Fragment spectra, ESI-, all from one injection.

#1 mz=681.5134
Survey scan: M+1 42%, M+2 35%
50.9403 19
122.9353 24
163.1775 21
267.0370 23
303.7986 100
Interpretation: Reads as inorganic or metal-containing ion. Estimated probability 0.65. Retention 11.5 min. Collision energy 40.

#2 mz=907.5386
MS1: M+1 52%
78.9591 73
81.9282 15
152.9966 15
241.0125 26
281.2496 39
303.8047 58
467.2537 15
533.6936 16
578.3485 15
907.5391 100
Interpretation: Ion C49H80O13P-, likely [M-H]- of C49H81O13P; structure open. Class: Glycerophospholipids. Estimated probability 0.73. Retention 11.5 min. Collision energy 40.
Peak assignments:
907.5391: C49H80O13P- precursor
578.3485: C32H50O9-•
281.2496: C18H33O2-
241.0125: C6H10O8P-
152.9966: C3H6O5P-
78.9591: O3P-

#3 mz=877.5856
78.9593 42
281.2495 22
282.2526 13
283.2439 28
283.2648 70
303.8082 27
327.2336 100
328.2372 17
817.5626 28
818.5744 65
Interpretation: Lipid PC 40:7 (C48H82NO8P, [M+HCOO]-); chains and positions are not fixed. The selected precursor is its M+1 isotope peak. Estimated probability 0.91. Retention 11.3 min. Collision energy 40.

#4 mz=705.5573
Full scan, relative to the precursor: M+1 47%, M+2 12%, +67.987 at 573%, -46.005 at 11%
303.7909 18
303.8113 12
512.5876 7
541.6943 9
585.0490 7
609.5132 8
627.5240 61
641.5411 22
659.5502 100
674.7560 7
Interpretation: Neutral losses: CH2O2 to 659.5502. Tentative formulas, best first: C40H73N4O6- 0.08. Retention 11.5 min. Collision energy 40.

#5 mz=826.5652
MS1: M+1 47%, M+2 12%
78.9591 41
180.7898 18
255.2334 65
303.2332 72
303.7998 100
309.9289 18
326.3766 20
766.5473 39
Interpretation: The ion is C45H81NO10P-. Retention 11.4 min. Collision energy 40.

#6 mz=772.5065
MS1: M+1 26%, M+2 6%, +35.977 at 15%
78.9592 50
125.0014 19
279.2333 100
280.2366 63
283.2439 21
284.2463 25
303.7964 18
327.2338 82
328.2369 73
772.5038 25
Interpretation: Tentatively CCC=CCC=CCC=CCC=CCC=CCCCC(=O)OC(COC(=O)CCCCCCCCCC=CCC=CCC=CCC)COP(=O)(O)OCC or a related isomer (C45H73O8P, [M-H]-). Class: Glycerophospholipids. The selected precursor is its M+1 isotope peak. Estimated probability 0.52. Retention 11.5 min. Collision energy 40.

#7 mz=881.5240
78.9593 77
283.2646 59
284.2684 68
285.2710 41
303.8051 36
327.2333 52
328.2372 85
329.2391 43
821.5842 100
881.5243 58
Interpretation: Ion formula probably C47H78O13P-. The spectrum may be mixed. Retention 11.2 min. Collision energy 40.

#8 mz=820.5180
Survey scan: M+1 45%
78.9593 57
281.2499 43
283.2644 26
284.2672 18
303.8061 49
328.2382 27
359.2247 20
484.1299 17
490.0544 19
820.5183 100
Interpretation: Ion formula probably C45H75NO10P-. This ion alone may not settle the call. Estimated probability 0.67. Retention 11.4 min. Collision energy 40.
Peak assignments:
820.5183: C45H75NO10P- precursor
359.2247: C22H31O4-
283.2644: C18H35O2-
281.2499: C18H33O2-
78.9593: O3P-

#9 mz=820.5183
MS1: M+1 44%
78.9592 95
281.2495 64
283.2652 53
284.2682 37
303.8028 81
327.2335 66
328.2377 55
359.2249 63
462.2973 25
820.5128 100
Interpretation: Ion formula probably C45H75NO10P-. Estimated probability 0.63. Retention 11.4 min. Collision energy 40.
Peak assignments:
820.5128: C45H75NO10P- precursor
462.2973: C27H42O6-•
359.2249: C22H31O4-
327.2335: C22H31O2-
283.2652: C18H35O2-
281.2495: C18H33O2-
78.9592: O3P-

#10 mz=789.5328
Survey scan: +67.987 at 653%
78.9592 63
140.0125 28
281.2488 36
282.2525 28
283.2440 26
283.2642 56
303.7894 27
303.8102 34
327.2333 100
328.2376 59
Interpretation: Lipid PE 40:7 (C45H76NO8P, [M-H]-); chains and positions are not fixed. The selected precursor is its M+1 isotope peak. Estimated probability 0.93. Retention 11.4 min. Collision energy 40.

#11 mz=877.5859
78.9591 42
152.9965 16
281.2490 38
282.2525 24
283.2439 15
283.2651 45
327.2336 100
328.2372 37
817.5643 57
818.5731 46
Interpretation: Lipid PC 40:7 (C48H82NO8P, [M+HCOO]-); chains and positions are not fixed. The selected precursor is its M+1 isotope peak. Estimated probability 0.92. Retention 11.2 min. Collision energy 40.

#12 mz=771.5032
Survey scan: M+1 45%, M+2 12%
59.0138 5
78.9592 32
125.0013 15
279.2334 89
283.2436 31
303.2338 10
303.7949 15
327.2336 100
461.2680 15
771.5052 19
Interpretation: Ion C45H72O8P-, likely [M-H]- of C45H73O8P; structure open. Estimated probability 0.98. Retention 11.5 min. Collision energy 40.
Candidates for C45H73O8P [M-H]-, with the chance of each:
0.30 CCC=CCC=CCC=CCC=CCC=CCC=CCCC(=O)OC(COC(=O)CCCCCCCC=CCC=CCCCCC)COP(=O)(O)OCC
0.06 CCC=CCC=CCC=CCC=CCC=CCC=CCCC(=O)OCC(COP(=O)(O)OCC)OC(=O)CCCCCCCC=CCC=CCCCCC (in silico)
0.64 none of these
Peak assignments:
771.5052: C45H72O8P- precursor
461.2680: C23H42O7P-
327.2336: C22H31O2-
303.2338: C20H31O2-
283.2436: C21H31-
279.2334: C18H31O2-
125.0013: C2H6O4P-
78.9592: O3P-
59.0138: C2H3O2-

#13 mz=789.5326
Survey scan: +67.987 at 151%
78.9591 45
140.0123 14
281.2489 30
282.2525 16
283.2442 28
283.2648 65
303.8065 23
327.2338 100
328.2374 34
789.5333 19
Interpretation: Lipid PE 40:7 (C45H76NO8P, [M-H]-); chains and positions are not fixed. The selected precursor is its M+1 isotope peak. Estimated probability 0.93. Retention 11.3 min. Collision energy 40.

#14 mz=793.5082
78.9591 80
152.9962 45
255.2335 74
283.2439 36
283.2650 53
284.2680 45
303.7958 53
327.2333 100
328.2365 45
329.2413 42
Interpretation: Ion formula probably C44H74O10P-. The spectrum may be mixed. Retention 11.3 min. Collision energy 40.
Peak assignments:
327.2333: C22H31O2-
283.2650: C18H35O2-
283.2439: C21H31-
255.2335: C16H31O2-
152.9962: C3H6O5P-
78.9591: O3P-

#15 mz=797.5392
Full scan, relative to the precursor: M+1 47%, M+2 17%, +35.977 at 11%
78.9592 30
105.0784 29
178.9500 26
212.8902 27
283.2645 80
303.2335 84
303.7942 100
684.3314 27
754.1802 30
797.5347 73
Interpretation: Ion formula probably C44H78O10P-. Much of the strong signal is not assigned to this ion. Retention 11.3 min. Collision energy 40.

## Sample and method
Species: Homo sapiens
Instrument: Thermo Q Exactive HF-X Orbitrap
Preparation in this study: Cells extracted with methanol:acetonitrile:water (2:2:1), dried, reconstituted in 50% methanol; UPLC BEH C18, positive and negative ESI, Q Exactive HF-X, full scan 70-1050 m/z with data-dependent MS/MS.
Treatment: untreated control
Material: monocytes (cultured cells)
Method: reversed phase C18, negative mode
Sample metadata: sample source: Cultured cells; chromatography: Reversed phase; ACQUITY UPLC BEH C18 (100 x 2.1mm,1.7um)
Project: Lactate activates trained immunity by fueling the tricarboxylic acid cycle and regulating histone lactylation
